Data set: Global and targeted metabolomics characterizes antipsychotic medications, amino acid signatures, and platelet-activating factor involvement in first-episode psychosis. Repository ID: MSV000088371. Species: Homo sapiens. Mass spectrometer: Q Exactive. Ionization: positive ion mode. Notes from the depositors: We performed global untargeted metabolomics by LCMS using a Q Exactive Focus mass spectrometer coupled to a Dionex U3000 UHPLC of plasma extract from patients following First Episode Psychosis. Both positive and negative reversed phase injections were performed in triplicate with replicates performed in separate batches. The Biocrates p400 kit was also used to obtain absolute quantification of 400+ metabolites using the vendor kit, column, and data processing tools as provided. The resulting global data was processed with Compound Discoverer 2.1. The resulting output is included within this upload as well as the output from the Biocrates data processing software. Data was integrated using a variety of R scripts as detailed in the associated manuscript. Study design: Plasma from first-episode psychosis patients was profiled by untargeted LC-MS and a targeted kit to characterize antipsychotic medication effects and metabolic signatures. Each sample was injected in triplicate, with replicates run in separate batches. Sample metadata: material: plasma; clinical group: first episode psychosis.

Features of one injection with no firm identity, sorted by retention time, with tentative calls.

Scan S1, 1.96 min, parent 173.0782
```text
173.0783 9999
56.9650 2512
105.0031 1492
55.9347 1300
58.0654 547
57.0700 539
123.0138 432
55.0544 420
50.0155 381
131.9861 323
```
Best ion formula, uncertain: C6H14NaO4+. This ion alone may not settle the call.

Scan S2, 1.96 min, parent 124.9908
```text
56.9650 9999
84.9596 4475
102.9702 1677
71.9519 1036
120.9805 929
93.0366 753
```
Likely inorganic or metal-containing ion.

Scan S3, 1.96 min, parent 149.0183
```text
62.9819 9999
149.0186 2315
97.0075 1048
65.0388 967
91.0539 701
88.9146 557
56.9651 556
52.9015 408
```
Likely inorganic or metal-containing ion. A better scan would help confirm this.

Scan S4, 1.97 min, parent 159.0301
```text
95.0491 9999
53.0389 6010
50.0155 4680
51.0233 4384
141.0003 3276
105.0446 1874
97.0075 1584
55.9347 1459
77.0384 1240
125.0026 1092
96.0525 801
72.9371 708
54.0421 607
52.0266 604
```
Composition C6H8NO2S+; not identified further. Class: Benzene and substituted derivatives. What was isolated is the M+1 isotope of that ion.

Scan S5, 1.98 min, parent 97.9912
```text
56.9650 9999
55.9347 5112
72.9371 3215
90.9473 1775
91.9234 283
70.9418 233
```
Likely inorganic or metal-containing ion.

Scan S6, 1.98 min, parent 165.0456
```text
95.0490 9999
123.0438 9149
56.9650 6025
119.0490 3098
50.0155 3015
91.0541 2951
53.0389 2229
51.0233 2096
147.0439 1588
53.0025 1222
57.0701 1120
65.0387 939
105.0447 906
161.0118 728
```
Fragments with one fitting formula: 91.0541 C7H7+, 65.0387 C5H5+, 53.0389 C4H5+, 51.0233 C4H3+. Formula: undetermined. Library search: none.

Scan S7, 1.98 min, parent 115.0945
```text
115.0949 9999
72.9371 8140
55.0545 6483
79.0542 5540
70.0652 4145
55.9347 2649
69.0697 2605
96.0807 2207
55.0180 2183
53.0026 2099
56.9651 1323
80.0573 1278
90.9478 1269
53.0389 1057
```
Composition C6H12NO+; not identified further. What was isolated is the M+1 isotope of that ion.

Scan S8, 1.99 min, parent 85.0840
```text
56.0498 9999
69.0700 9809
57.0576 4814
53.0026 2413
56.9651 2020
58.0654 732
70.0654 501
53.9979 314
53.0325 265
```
Best ion formula, uncertain: C5H10N+. What was isolated is the M+1 isotope of that ion.
